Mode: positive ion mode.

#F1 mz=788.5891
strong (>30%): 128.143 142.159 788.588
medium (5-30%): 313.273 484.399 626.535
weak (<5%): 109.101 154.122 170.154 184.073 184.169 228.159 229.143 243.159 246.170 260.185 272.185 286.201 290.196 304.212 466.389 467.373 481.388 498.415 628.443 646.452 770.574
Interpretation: Precursor loses C6H10O5 to 626.535. By mass alone: 154.122 C9H16NO+, 142.159 C9H20N+, 128.143 C8H18N+. No confident formula. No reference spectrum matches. tR 9.6 min.

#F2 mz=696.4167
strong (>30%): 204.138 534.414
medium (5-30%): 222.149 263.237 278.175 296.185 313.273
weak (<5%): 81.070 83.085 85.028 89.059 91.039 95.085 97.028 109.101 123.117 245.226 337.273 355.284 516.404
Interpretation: Tentative formulas, best first: C33H62NO14+ (score 0.79, explains 100%). Top candidate: [M+NH4]+ of C33H58O14. Assuming C33H62NO14+: assigned ions: 313.273 C19H37O3+, 296.185 C16H26NO4+, 278.175 C16H24NO3+, 263.237 C18H31O+, 222.149 C13H20NO2+, 204.138 C13H18NO+. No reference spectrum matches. tR 9.4 min.

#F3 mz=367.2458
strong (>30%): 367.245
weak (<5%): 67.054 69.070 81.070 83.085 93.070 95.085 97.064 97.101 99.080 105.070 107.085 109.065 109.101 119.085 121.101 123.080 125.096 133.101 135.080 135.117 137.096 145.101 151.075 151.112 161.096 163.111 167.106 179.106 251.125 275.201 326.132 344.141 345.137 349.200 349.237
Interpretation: By mass alone: 167.106 C10H15O2+, 163.111 C11H15O+, 151.112 C10H15O+, 151.075 C9H11O2+, 145.101 C11H13+, 137.096 C9H13O+, 135.117 C10H15+, 135.080 C9H11O+, 133.101 C10H13+, 125.096 C8H13O+, 123.080 C8H11O+, 121.101 C9H13+, 119.085 C9H11+, 109.101 C8H13+, 109.065 C7H9O+, 107.085 C8H11+, 105.070 C8H9+, 99.080 C6H11O+, 97.101 C7H13+, 97.064 C6H9O+, 95.085 C7H11+, 93.070 C7H9+, 83.085 C6H11+, 81.070 C6H9+, 69.070 C5H9+, 67.054 C5H7+. No confident formula. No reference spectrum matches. tR 9.8 min.

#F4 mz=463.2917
strong (>30%): 153.041 [C5H5N4O2+]
medium (5-30%): 95.085 [C7H11+] 109.101 [C8H13+] 127.112 [C8H15O+] 279.232 [C18H31O2+] 431.266 463.294 [C24H39N4O5+ precursor]
weak (<5%): 67.054 69.070 79.054 81.070 83.085 93.070 95.049 97.101 99.044 107.085 109.065 119.085 121.101 123.080 123.117 125.096 [C8H13O+] 133.101 135.080 135.117 [C10H15+] 147.117 149.096 153.127 163.112 169.122 173.132 203.128 311.258 428.272 445.258
Interpretation: Tentative composition C24H39N4O5+. tR 9.4 min.

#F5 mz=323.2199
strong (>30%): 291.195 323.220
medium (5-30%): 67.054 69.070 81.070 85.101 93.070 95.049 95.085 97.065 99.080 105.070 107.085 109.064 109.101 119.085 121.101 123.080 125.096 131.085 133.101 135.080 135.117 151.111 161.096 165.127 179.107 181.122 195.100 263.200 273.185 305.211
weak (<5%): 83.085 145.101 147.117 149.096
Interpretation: By mass alone: 165.127 C11H17O+, 151.111 C10H15O+, 149.096 C10H13O+, 147.117 C11H15+, 145.101 C11H13+, 135.117 C10H15+, 135.080 C9H11O+, 133.101 C10H13+, 131.085 C10H11+, 125.096 C8H13O+, 123.080 C8H11O+, 121.101 C9H13+, 119.085 C9H11+, 109.101 C8H13+, 109.064 C7H9O+, 107.085 C8H11+, 105.070 C8H9+, 99.080 C6H11O+, 97.065 C6H9O+, 95.085 C7H11+, 95.049 C6H7O+, 93.070 C7H9+, 85.101 C6H13+, 83.085 C6H11+, 81.070 C6H9+, 69.070 C5H9+, 67.054 C5H7+. No confident formula. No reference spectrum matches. tR 9.8 min.

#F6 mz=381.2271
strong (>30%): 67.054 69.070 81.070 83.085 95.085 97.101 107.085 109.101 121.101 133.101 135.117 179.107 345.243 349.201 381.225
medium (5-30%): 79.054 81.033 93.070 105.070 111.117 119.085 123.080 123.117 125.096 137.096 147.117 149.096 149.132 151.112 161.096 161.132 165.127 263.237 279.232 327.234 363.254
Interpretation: By mass alone: 165.127 C11H17O+, 161.132 C12H17+, 151.112 C10H15O+, 149.132 C11H17+, 149.096 C10H13O+, 147.117 C11H15+, 137.096 C9H13O+, 135.117 C10H15+, 133.101 C10H13+, 125.096 C8H13O+, 123.117 C9H15+, 123.080 C8H11O+, 121.101 C9H13+, 119.085 C9H11+, 111.117 C8H15+, 109.101 C8H13+, 107.085 C8H11+, 105.070 C8H9+, 97.101 C7H13+, 95.085 C7H11+, 93.070 C7H9+, 83.085 C6H11+, 81.070 C6H9+, 81.033 C5H5O+, 79.054 C6H7+, 69.070 C5H9+, 67.054 C5H7+. No confident formula. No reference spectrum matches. tR 9.8 min.

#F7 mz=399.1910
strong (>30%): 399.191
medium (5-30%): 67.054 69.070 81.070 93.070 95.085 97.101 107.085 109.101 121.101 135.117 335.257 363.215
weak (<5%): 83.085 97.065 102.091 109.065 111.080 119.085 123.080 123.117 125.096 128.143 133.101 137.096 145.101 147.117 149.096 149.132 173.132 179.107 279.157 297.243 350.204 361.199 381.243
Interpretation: Precursor loses HCl to 363.215. By mass alone: 173.132 C13H17+, 149.132 C11H17+, 149.096 C10H13O+, 147.117 C11H15+, 145.101 C11H13+, 137.096 C9H13O+, 135.117 C10H15+, 133.101 C10H13+, 128.143 C8H18N+, 125.096 C8H13O+, 123.117 C9H15+, 123.080 C8H11O+, 121.101 C9H13+, 119.085 C9H11+, 111.080 C7H11O+, 109.101 C8H13+, 109.065 C7H9O+, 107.085 C8H11+, 102.091 C5H12NO+, 97.101 C7H13+, 97.065 C6H9O+, 95.085 C7H11+, 93.070 C7H9+, 83.085 C6H11+, 81.070 C6H9+, 69.070 C5H9+, 67.054 C5H7+. No confident formula. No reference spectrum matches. tR 9.8 min.

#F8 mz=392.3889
strong (>30%): 72.081 [C4H10N+] 392.388 [C26H50NO+ precursor]
medium (5-30%): 86.096 [C5H12N+] 114.127 [C7H16N+] 196.206 [C13H26N+] 210.221 [C14H28N+]
weak (<5%): 67.054 69.070 [C5H9+] 81.070 [C6H9+] 83.085 [C6H11+] 93.070 95.085 [C7H11+] 97.101 [C7H13+] 99.044 107.085 109.101 [C8H13+] 114.055 119.085 121.101 123.080 125.096 [C8H13O+] 133.101 135.080 143.106 155.106 159.101 168.174 173.117 179.106 221.094 285.125 289.179 339.172 357.203 374.233 374.303
Interpretation: Tentative composition C26H50NO+. tR 9.4 min.

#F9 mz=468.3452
strong (>30%): 104.107 [C5H14NO+] 468.343 [C23H51NO6P+ precursor]
medium (5-30%): 86.096 [C5H12N+] 109.101 [C8H13+] 124.999 [C2H6O4P+] 184.073 [C5H15NO4P+]
weak (<5%): 67.054 69.070 71.085 75.044 81.069 83.085 85.101 89.059 95.085 97.065 97.101 107.085 110.104 111.080 119.085 121.101 123.080 123.117 125.096 127.111 133.101 137.046 139.075 147.116 153.090 157.086 171.117 175.096 314.277 450.394
Interpretation: Likely the lipid LPC O-15:0 (C23H50NO6P, [M+H]+). tR 9.6 min.

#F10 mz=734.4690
strong (>30%): 313.274 [C19H37O3+] 572.416 [C31H58NO8+] 698.381
medium (5-30%): 184.073 196.133 [C11H18NO2+] 214.144 [C11H20NO3+] 242.138 [C12H20NO4+] 243.159 [C13H23O4+] 282.279 [C18H36NO+] 284.295 [C18H38NO+] 288.180 [C14H26NO5+] 300.290 [C18H38NO2+] 316.175 [C15H26NO6+] 334.186 [C15H28NO7+] 510.276 554.405 [C31H56NO7+] 647.180 734.473 [C37H68NO13+ precursor]
weak (<5%): 187.133 [C10H19O3+] 225.112 227.127 270.170 [C14H24NO4+] 429.173 430.177 474.342 490.338 508.400 509.272 526.413 537.340 540.463 573.256 586.292 600.271 697.378 699.390
Interpretation: Likely formula C37H67NO13 ([M+H]+, ion C37H68NO13+). tR 9.4 min.

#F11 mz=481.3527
strong (>30%): 125.096 [C8H13O+] 481.353 [C28H49O6+ precursor]
medium (5-30%): 69.070 [C5H9+] 81.070 [C6H9+] 83.085 [C6H11+] 95.085 [C7H11+] 97.101 [C7H13+] 107.085 [C8H11+] 109.101 [C8H13+] 121.101 [C9H13+] 123.116 [C9H15+] 135.117 [C10H15+] 171.101 [C9H15O3+] 189.112 [C9H17O4+] 203.103 227.128 [C12H19O4+] 237.221 [C16H29O+]
weak (<5%): 71.085 [C5H11+] 79.054 [C6H7+] 85.064 [C5H9O+] 89.059 93.070 [C7H9+] 97.065 [C6H9O+] 99.080 [C6H11O+] 111.080 [C7H11O+] 111.117 [C8H15+] 135.080 [C9H11O+] 137.132 [C10H17+] 143.106 [C8H15O2+] 149.132 [C11H17+] 153.091 [C9H13O2+] 175.022 [C6H7O6+] 219.211 [C16H27+] 329.209 349.236 [C21H33O4+] 417.123
Interpretation: Tentative composition C28H49O6+. tR 9.7 min.

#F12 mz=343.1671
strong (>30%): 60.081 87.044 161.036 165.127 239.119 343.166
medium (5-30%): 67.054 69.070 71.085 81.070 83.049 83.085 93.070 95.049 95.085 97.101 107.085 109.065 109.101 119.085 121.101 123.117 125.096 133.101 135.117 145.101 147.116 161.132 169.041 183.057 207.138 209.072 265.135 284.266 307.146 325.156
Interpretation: Precursor loses H2O to 325.156, 2 H2O to 307.146. By mass alone: 165.127 C11H17O+, 161.132 C12H17+, 147.116 C11H15+, 145.101 C11H13+, 135.117 C10H15+, 133.101 C10H13+, 125.096 C8H13O+, 123.117 C9H15+, 121.101 C9H13+, 119.085 C9H11+, 109.101 C8H13+, 109.065 C7H9O+, 107.085 C8H11+, 97.101 C7H13+, 95.085 C7H11+, 95.049 C6H7O+, 93.070 C7H9+, 87.044 C4H7O2+, 83.085 C6H11+, 83.049 C5H7O+, 81.070 C6H9+, 71.085 C5H11+, 69.070 C5H9+, 67.054 C5H7+, 60.081 C3H10N+. No confident formula. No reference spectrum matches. tR 9.5 min.

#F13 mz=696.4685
strong (>30%): 204.138 [C13H18NO+] 534.414 [C32H56NO5+] 696.467 [C38H66NO10+ precursor]
medium (5-30%): 222.149 [C13H20NO2+] 278.175 [C16H24NO3+] 296.185 [C16H26NO4+] 313.273 [C19H37O3+]
weak (<5%): 85.028 89.059 95.085 109.101 133.086 263.237 516.404
Interpretation: Tentative composition C38H66NO10+. tR 9.5 min.

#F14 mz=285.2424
strong (>30%): 57.070 [C4H9+] 71.085 [C5H11+] 95.085 [C7H11+] 285.242 [C17H33O3+ precursor]
medium (5-30%): 57.033 [C3H5O+] 67.054 [C5H7+] 69.070 [C5H9+] 79.054 [C6H7+] 81.070 [C6H9+] 83.085 [C6H11+] 85.101 [C6H13+] 93.070 [C7H9+] 97.101 [C7H13+] 105.069 [C8H9+] 107.085 [C8H11+] 109.101 [C8H13+] 115.964 116.972 119.085 [C9H11+] 121.101 [C9H13+] 123.117 [C9H15+] 133.101 [C10H13+] 145.101 [C11H13+] 147.080 157.101 165.127 171.116 197.132 210.883 211.205 [C14H27O+ (C3H6O2 lost)] 225.127 229.216 [C14H29O2+ (C3H4O lost)] 233.900 238.878 239.143 261.894
Interpretation: Tentative composition C17H33O3+. This spectrum alone may not be enough to confirm it. tR 9.6 min.

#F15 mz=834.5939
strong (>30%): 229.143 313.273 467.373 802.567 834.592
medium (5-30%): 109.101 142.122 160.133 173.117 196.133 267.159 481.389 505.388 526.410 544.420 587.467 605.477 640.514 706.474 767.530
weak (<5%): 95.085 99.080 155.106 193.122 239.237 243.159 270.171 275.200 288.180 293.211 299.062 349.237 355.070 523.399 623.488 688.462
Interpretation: Precursor loses CH4O to 802.567. By mass alone: 173.117 C9H17O3+, 160.133 C8H18NO2+, 142.122 C8H16NO+, 109.101 C8H13+. No confident formula. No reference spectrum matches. tR 9.6 min.

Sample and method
MS platform: Orbitrap Fusion Lumos
Material: algal extract
Method: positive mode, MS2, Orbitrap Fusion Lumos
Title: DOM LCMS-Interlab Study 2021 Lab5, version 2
